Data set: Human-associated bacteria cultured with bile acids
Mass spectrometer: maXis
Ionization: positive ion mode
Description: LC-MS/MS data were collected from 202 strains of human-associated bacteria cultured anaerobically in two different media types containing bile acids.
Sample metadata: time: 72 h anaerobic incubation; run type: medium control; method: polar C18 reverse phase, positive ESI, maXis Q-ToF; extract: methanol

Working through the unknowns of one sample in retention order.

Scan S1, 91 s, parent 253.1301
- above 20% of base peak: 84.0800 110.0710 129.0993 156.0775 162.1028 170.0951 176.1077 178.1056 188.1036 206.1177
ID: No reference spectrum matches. Formula: undetermined. Low-mass fragments fit 110.0710 C5H8N3+, 84.0800 C5H10N+. Often a marker: 110.0710 (histidine immonium), 84.0800 (lysine or pipecolate immonium); isomers are possible.

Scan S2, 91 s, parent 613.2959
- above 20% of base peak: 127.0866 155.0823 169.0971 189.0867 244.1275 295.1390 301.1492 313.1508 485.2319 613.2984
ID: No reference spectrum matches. Formula: undetermined. Low-mass fragments fit 169.0971 C8H13N2O2+, 127.0866 C6H11N2O+.

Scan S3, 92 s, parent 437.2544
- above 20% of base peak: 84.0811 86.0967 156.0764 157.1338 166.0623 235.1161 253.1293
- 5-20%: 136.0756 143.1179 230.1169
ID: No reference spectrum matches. Formula: undetermined. Low-mass fragments fit 157.1338 C8H17N2O+, 156.0764 C6H10N3O2+, 143.1179 C7H15N2O+, 136.0756 C8H10NO+, 86.0967 C5H12N+, 84.0811 C5H10N+. Often a marker: 86.0967 (leucine or isoleucine immonium), 84.0811 (lysine or pipecolate immonium); isomers are possible.

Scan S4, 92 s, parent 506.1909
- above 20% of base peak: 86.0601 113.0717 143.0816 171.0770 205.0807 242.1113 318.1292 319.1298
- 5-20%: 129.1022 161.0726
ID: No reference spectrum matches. Formula: undetermined. Low-mass fragments fit 143.0816 C6H11N2O2+, 129.1022 C6H13N2O+, 86.0601 C4H8NO+.

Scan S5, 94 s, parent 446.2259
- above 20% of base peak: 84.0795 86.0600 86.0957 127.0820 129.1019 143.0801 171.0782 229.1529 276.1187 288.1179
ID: Tentative composition C18H32N5O8+. A better scan would help confirm this.

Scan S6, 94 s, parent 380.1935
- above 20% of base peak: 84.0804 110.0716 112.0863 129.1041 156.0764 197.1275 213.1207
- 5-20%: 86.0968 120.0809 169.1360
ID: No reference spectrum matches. Formula: undetermined. Low-mass fragments fit 156.0764 C6H10N3O2+, 120.0809 C8H10N+, 112.0863 C5H10N3+, 86.0968 C5H12N+, 84.0804 C5H10N+. Often a marker: 120.0809 (phenylalanine immonium), 86.0968 (leucine or isoleucine immonium), 84.0804 (lysine or pipecolate immonium); isomers are possible.

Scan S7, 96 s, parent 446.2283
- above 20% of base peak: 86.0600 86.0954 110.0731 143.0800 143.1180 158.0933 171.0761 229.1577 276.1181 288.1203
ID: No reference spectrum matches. Formula: undetermined. Low-mass fragments fit 171.0761 C7H11N2O3+, 143.1180 C7H15N2O+, 86.0600 C4H8NO+.

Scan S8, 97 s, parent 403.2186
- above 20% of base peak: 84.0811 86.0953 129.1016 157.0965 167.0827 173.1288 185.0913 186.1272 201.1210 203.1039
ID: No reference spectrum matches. Formula: undetermined. Low-mass fragments fit 84.0811 C5H10N+. Often a marker: 84.0811 (lysine or pipecolate immonium); isomers are possible.

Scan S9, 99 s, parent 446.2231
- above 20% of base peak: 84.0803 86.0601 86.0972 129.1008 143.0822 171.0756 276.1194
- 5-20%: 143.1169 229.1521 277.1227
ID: C18H32N5O8+; most likely C18H31N5O8 as [M+H]+. No structure assigned. A better scan would help confirm this.

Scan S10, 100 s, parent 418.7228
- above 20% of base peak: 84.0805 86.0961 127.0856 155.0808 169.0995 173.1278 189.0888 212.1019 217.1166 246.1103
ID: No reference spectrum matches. Formula: undetermined. Low-mass fragments fit 86.0961 C5H12N+, 84.0805 C5H10N+. Often a marker: 84.0805 (lysine or pipecolate immonium); isomers are possible.

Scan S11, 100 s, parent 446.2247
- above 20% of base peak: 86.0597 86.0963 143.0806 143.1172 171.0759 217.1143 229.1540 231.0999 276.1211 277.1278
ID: C18H32N5O8+; most likely C18H31N5O8 as [M+H]+. No structure assigned. A better scan would help confirm this.

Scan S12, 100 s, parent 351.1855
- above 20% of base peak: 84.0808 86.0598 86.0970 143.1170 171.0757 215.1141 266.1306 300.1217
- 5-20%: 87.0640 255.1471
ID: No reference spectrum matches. Formula: undetermined. Low-mass fragments fit 171.0757 C7H11N2O3+, 86.0598 C4H8NO+, 84.0808 C5H10N+. Often a marker: 84.0808 (lysine or pipecolate immonium); isomers are possible.

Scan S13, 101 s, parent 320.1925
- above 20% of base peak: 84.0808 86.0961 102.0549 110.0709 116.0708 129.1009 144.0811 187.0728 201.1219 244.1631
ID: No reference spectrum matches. Ranked ion formulas (unconfirmed): C12H26N5O5+ (score 0.19, explains 66%). Low-mass fragments fit 116.0708 C5H10NO2+, 110.0709 C5H8N3+, 102.0549 C4H8NO2+, 86.0961 C5H12N+, 84.0808 C5H10N+. Often a marker: 110.0709 (histidine immonium), 86.0961 (leucine or isoleucine immonium), 84.0808 (lysine or pipecolate immonium); isomers are possible.

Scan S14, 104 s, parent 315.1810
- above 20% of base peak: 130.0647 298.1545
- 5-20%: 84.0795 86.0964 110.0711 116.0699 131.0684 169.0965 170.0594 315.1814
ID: C17H23N4O2+; most likely C17H22N4O2 as [M+H]+. No structure assigned. A better scan would help confirm this.

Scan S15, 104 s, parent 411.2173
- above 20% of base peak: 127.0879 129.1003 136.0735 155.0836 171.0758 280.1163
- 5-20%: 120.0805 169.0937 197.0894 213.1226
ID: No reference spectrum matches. Formula: undetermined. Low-mass fragments fit 171.0758 C7H11N2O3+, 120.0805 C8H10N+. Often a marker: 120.0805 (phenylalanine immonium); isomers are possible.
